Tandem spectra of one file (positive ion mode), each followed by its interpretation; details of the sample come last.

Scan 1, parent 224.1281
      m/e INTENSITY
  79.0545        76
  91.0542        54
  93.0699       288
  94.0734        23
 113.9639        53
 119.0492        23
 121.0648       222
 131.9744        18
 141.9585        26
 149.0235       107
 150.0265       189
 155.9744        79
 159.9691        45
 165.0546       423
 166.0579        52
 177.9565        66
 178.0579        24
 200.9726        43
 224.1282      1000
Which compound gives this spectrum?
Best ion formula, uncertain: C12H18NO3+. (p = 0.55). Retention time: 1.7 min.
Fragment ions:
  m/z 79.0545 C6H7+
  m/z 91.0542 C7H7+
  m/z 93.0699 C7H9+
  m/z 119.0492 C8H7O+
  m/z 121.0648 C8H9O+
  m/z 165.0546 C9H9O3+ loss of C3H9N
  m/z 224.1282 C12H18NO3+ (precursor)

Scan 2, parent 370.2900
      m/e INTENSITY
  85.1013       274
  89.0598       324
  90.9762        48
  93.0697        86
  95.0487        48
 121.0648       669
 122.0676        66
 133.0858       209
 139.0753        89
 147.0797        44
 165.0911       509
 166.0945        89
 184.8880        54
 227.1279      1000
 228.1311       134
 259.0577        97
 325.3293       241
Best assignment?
No annotation. Retention time: 10.7 min.

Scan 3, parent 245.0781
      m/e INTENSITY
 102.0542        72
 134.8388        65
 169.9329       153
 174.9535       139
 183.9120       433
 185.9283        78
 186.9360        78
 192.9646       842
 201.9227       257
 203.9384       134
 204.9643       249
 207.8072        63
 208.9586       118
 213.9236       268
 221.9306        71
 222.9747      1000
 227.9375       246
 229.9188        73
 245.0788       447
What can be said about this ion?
Composition C12H14NaO4+; not identified further. Another ion of the same compound would help confirm this. Some main peaks are unassigned, so the spectrum may be mixed. Retention time: 0.9 min.

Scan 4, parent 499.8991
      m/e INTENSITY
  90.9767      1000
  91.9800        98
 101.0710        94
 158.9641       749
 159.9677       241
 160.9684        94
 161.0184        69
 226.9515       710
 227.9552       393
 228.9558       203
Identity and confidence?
Likely inorganic or metal-containing ion. (p = 0.80). Retention time: 12.9 min.

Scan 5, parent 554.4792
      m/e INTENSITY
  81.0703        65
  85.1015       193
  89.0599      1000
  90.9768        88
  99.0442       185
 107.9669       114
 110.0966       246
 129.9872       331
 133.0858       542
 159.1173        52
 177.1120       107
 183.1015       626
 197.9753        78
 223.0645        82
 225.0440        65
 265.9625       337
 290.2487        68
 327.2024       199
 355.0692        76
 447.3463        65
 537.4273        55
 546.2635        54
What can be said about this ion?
Not annotated. Retention time: 11.6 min.

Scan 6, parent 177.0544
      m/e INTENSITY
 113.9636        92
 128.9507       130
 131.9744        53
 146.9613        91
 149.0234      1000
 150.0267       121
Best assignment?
Best ion formula, uncertain: C10H9O3+. May be an in-source fragment. (p = 0.80). Retention time: 0.8 min.
Fragment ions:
  m/z 149.0234 C8H5O3+ loss of C2H4

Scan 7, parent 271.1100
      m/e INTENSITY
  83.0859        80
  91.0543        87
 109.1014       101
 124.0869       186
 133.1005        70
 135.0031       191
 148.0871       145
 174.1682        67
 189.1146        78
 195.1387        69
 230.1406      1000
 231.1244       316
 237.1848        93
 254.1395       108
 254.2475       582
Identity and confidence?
Unknown. Retention time: 10.0 min.

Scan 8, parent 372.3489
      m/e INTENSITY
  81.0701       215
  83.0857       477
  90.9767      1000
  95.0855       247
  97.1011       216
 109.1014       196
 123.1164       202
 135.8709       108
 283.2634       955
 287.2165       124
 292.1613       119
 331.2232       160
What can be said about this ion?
Composition C22H46NO3+; not identified further. (p = 1.00). Retention time: 10.4 min.
Fragment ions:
  m/z 81.0701 C6H9+
  m/z 83.0857 C6H11+
  m/z 95.0855 C7H11+
  m/z 97.1011 C7H13+
  m/z 109.1014 C8H13+
  m/z 123.1164 C9H15+
  m/z 283.2634 C18H35O2+ loss of C4H11NO
Ranked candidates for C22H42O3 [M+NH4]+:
  6-heptadecyl-4-hydroxyoxan-2-one, CCCCCCCCCCCCCCCCCC1CC(O)CC(=O)O1 (0.10)
  other (0.90)

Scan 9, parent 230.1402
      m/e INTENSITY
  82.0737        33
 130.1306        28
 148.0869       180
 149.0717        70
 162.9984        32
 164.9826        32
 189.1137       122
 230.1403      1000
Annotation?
Composition C12H16N5+; not identified further. A better scan would help confirm this. (p = 0.95). Retention time: 8.0 min.
Fragment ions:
  m/z 148.0869 C8H10N3+ loss of C4H6N2
  m/z 189.1137 C10H13N4+ loss of C2H3N
  m/z 230.1403 C12H16N5+ (precursor)

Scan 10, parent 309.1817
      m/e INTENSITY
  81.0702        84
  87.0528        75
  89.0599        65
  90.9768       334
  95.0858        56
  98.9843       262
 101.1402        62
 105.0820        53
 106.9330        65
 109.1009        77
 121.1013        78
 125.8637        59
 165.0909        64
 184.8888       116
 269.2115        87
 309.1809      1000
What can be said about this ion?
Composition C19H26NaO2+; not identified further. Another ion of the same compound would help confirm this. Retention time: 10.2 min.

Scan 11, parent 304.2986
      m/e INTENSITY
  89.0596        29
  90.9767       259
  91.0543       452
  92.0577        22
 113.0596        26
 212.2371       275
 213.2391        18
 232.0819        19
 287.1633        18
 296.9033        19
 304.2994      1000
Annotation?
Best ion formula, uncertain: C21H38N+. A better scan would help confirm this. (p = 0.84). Retention time: 10.5 min.
Fragment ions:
  m/z 91.0543 C7H7+
  m/z 212.2371 C14H30N+ loss of C7H8
  m/z 304.2994 C21H38N+ (precursor)
Ranked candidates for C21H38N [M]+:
  Benzododecinium, CCCCCCCCCCCC[N+](C)(C)Cc1ccccc1 (0.18)
  other (0.82)

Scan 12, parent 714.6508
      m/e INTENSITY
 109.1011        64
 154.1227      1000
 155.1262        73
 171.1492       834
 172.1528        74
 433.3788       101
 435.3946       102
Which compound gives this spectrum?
Formula candidates: C45H84N3O3+ 0.11. Retention time: 12.7 min.

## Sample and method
Acquired on: Q Exactive
Study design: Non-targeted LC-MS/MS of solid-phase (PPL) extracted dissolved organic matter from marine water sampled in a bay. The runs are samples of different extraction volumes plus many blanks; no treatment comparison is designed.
Run type: blank
Method: positive mode
Study: Marine DOM Hawaii K-Bay Survey
MassIVE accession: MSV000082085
